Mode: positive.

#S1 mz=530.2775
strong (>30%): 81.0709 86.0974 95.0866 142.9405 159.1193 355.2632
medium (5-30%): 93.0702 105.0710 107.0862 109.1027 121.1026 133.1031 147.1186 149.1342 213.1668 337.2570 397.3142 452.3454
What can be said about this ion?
Tentative composition C22H44NO13+. This spectrum alone may not be enough to confirm it. Eluted at 226 s.

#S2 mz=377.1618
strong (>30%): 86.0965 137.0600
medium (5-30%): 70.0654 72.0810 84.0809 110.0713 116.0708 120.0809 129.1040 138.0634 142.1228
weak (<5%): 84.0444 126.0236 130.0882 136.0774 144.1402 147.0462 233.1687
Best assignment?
Low-mass fragments fit 120.0809 C8H10N+, 116.0708 C5H10NO2+, 86.0965 C5H12N+, 84.0809 C5H10N+, 72.0810 C4H10N+, 70.0654 C4H8N+. Possible markers: 86.0965 (leucine or isoleucine immonium), 70.0654 (proline immonium). Ranked ion formulas (unconfirmed): C18H22FN4O4+ (score 0.12, explains 90%). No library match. Eluted at 137 s.

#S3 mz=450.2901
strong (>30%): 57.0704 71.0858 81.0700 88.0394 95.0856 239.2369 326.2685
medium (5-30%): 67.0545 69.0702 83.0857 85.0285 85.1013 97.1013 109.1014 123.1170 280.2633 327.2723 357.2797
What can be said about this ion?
C22H44NO6S+; most likely C22H43NO6S as [M+H]+. No structure assigned. Eluted at 313 s.
Fragment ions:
  326.2685 = C19H36NO3+ loss of C3H8O3S
  280.2633 = C18H34NO+ loss of C4H10O5S
  239.2369 = C16H31O+
  123.1170 = C9H15+
  109.1014 = C8H13+
  97.1013 = C7H13+
  95.0856 = C7H11+
  88.0394 = C3H6NO2+
  85.1013 = C6H13+
  85.0285 = C4H5O2+
  83.0857 = C6H11+
  81.0700 = C6H9+
  71.0858 = C5H11+
  69.0702 = C5H9+
  67.0545 = C5H7+
  57.0704 = C4H9+

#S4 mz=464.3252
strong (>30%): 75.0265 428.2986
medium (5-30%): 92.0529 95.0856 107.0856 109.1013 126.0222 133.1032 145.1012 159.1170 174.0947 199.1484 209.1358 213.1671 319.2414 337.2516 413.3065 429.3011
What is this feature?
Low-mass fragments fit 159.1170 C12H15+, 145.1012 C11H13+, 109.1013 C8H13+, 107.0856 C8H11+, 95.0856 C7H11+. No confident formula. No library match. Eluted at 240 s.

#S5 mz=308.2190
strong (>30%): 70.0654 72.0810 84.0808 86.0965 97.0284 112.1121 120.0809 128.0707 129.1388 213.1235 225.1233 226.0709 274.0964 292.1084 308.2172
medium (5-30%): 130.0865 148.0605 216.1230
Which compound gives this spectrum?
Tentative composition C13H30N3O5+. Eluted at 41 s.
Fragment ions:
  308.2172 = C13H30N3O5+ (precursor)
  216.1230 = C10H18NO4+ loss of C3H12N2O
  213.1235 = C10H17N2O3+ loss of C3H13NO2
  148.0605 = C5H10NO4+ loss of C8H20N2O
  130.0865 = C6H12NO2+ loss of C7H18N2O3
  129.1388 = C7H17N2+ loss of C6H13NO5
  128.0707 = C6H10NO2+ loss of C7H20N2O3
  120.0809 = C8H10N+ loss of C5H20N2O5
  112.1121 = C7H14N+ loss of C6H16N2O5
  97.0284 = C5H5O2+
  86.0965 = C5H12N+
  84.0808 = C5H10N+
  72.0810 = C4H10N+
  70.0654 = C4H8N+
Structure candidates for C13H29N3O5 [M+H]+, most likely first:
  NCCCNCCCCNCC(=O)C(O)C(O)C(O)CO (in silico) (0.12)
  other (0.88)

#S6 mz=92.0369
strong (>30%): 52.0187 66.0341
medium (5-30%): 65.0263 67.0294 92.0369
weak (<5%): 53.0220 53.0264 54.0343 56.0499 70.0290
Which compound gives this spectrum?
Losses from the precursor: HCN to 65.0263. Low-mass fragments fit 52.0187 C3H2N+. No confident formula. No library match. Eluted at 402 s.

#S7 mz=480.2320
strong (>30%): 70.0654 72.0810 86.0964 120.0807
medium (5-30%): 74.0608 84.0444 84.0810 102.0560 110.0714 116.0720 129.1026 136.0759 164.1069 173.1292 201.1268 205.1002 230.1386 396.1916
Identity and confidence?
Low-mass fragments fit 120.0807 C8H10N+, 102.0560 C4H8NO2+, 86.0964 C5H12N+, 84.0810 C5H10N+, 84.0444 C4H6NO+, 74.0608 C3H8NO+, 72.0810 C4H10N+, 70.0654 C4H8N+. Possible markers: 120.0807 (phenylalanine immonium), 86.0964 (leucine or isoleucine immonium), 84.0810 (lysine or pipecolate immonium). No confident formula. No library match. Eluted at 138 s.

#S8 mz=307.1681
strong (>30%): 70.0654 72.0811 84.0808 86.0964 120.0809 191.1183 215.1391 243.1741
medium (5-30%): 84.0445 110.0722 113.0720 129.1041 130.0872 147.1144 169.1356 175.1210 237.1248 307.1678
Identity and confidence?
Low-mass fragments fit 130.0872 C6H12NO2+, 120.0809 C8H10N+, 113.0720 C5H9N2O+, 86.0964 C5H12N+, 84.0808 C5H10N+, 84.0445 C4H6NO+, 72.0811 C4H10N+, 70.0654 C4H8N+. Possible markers: 120.0809 (phenylalanine immonium), 86.0964 (leucine or isoleucine immonium), 84.0808 (lysine or pipecolate immonium). Ranked ion formulas (unconfirmed): C13H27N2O4S+ (score 0.10, explains 78%). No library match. Eluted at 72 s.

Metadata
Source: Mus musculus
Instrument: Q-Exactive
Study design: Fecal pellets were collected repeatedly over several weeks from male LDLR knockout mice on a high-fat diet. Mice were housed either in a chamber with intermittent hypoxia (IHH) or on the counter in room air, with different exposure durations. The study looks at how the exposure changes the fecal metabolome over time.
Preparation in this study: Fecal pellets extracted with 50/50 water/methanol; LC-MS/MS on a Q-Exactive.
Setting: On counter
Treatment: room air control
Time: collection 17
Dose: 8 weeks
Extract: 50/50 water/methanol
Latitude and longitude as deposited: 32.84 N, 117.26 W
Genotype: LDLR knockout
Material: feces
Medium: high-fat diet
Cage: 3
Title: Mouse Fecal Metabolites
